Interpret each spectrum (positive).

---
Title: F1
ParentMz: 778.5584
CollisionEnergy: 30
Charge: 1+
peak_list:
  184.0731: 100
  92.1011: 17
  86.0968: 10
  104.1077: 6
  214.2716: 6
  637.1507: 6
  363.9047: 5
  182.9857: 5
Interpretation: A weak lead: PS 35:0, C41H80NO10P, [M+H]+. Retention time: 2.0 min.
Fragment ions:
  m/z 184.0731 C5H15NO4P+
  m/z 104.1077 C5H14NO+
  m/z 86.0968 C5H12N+

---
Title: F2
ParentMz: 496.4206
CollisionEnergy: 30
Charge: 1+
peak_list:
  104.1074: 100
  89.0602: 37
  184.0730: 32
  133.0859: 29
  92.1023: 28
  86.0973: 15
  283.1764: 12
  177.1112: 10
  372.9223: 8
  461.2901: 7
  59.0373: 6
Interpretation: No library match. No formula scored well. Retention time: 2.0 min.

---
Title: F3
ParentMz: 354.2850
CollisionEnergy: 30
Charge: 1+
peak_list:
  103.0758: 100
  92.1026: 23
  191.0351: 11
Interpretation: Best ion formula, uncertain: C17H40NO6+. This scan alone may not settle the call. Retention time: 2.0 min.
Fragment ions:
  m/z 103.0758 C5H11O2+
Ranked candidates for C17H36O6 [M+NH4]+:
  0.14 CCCCCCOCCOCCOCCOCCOCCOC
  0.86 other

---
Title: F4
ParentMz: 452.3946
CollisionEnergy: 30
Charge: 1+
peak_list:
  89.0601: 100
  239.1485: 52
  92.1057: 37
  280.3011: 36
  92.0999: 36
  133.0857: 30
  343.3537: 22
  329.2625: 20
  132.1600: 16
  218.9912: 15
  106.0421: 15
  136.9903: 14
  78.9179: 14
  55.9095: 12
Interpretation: The ion is C24H54NO6+. This scan alone may not settle the call. Retention time: 2.0 min.

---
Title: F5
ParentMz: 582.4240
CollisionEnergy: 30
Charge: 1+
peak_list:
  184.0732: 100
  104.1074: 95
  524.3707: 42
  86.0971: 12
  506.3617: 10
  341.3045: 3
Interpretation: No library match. No formula scored well. Retention time: 2.0 min.

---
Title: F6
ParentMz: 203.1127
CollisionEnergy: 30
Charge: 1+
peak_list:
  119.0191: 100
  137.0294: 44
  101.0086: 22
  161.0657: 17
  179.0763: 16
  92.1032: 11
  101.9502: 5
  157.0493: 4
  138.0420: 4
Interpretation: Likely magnesium adduct ion: MgC8H19O4+. Retention time: 2.0 min.

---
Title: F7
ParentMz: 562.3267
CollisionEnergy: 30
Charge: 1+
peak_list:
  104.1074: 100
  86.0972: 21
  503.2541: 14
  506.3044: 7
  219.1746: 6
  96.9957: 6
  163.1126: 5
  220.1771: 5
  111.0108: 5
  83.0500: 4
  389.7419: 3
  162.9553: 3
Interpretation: Probably LPC 18:0, C26H54NO7P, as [M+K]+. Retention time: 2.0 min.
Fragment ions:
  m/z 503.2541 C23H45KO7P+ (C3H9N lost)
  m/z 219.1746 C15H23O+
  m/z 163.1126 C11H15O+
  m/z 104.1074 C5H14NO+
  m/z 86.0972 C5H12N+

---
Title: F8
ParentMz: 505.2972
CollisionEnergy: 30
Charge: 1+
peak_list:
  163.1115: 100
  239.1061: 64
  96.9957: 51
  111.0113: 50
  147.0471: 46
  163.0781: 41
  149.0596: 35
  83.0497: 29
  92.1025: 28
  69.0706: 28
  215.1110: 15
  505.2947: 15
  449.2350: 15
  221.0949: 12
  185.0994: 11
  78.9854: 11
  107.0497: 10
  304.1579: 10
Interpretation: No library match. No formula scored well. Precursor loses C4H8 to 449.2350. Retention time: 2.0 min.

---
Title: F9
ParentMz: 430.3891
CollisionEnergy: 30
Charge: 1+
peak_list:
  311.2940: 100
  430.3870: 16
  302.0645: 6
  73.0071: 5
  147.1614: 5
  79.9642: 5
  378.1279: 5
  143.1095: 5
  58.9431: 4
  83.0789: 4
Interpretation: Best ion formula, uncertain: C25H52NO4+. This scan alone may not settle the call. Retention time: 2.0 min.

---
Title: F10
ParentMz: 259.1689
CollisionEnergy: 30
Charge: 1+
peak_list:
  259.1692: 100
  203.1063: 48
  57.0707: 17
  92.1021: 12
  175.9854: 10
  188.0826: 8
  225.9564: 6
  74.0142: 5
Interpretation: The ion is C17H23O2+. This scan alone may not settle the call. Retention time: 2.0 min.
Fragment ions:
  m/z 259.1692 C17H23O2+ (precursor)
  m/z 203.1063 C13H15O2+ (C4H8 lost)
  m/z 57.0707 C4H9+

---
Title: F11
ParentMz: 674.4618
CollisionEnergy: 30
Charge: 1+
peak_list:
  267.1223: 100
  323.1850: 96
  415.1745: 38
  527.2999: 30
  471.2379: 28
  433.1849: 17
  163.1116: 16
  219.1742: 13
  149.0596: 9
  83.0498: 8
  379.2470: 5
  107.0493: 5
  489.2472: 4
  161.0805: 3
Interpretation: The ion is C39H64NO8+. Retention time: 2.0 min.

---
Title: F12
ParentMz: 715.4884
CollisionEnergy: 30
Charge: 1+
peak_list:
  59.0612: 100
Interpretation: Best ion formula, uncertain: C41H67N2O8+. This ion alone may not settle the call. Retention time: 2.0 min.
Fragment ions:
  m/z 59.0612 C2H7N2+

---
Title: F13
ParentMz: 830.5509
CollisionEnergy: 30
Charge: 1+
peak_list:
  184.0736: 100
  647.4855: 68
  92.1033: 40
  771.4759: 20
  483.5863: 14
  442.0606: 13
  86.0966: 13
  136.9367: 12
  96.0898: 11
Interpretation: Best ion formula, uncertain: C42H82NNaO11P+. This ion alone may not settle the call. Retention time: 2.0 min.
Fragment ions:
  m/z 647.4855 C37H68NaO7+
  m/z 86.0966 C5H12N+

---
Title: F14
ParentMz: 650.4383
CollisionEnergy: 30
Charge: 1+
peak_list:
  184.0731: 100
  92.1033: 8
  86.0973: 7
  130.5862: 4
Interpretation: Probably PC 25:1;O, C33H64NO9P, as [M+H]+. Retention time: 2.0 min.
Fragment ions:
  m/z 184.0731 C5H15NO4P+
  m/z 86.0973 C5H12N+

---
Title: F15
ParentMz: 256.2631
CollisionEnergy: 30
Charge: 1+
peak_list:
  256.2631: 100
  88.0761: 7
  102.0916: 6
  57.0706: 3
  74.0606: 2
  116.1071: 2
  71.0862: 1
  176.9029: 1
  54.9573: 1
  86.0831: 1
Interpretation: [M+H]+ of C16H33NO; a weak lead is Palmitamide, CCCCCCCCCCCCCCCC(N)=O or something close to it. Retention time: 2.0 min.
Fragment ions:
  m/z 256.2631 C16H34NO+ (precursor)
  m/z 116.1071 C6H14NO+
  m/z 102.0916 C5H12NO+
  m/z 88.0761 C4H10NO+
  m/z 74.0606 C3H8NO+
  m/z 71.0862 C5H11+
  m/z 57.0706 C4H9+
Ranked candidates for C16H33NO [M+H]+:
  0.55 Palmitamide, CCCCCCCCCCCCCCCC(N)=O
  0.45 other

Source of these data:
Organism: Homo sapiens
Mass spectrometer: Thermo Q Exactive Orbitrap
Extract: MeOH:MeCN:H2O (5:3:2)
Material: cultured CD34+-derived reticulocytes
Method: lipidomics, positive mode
Project: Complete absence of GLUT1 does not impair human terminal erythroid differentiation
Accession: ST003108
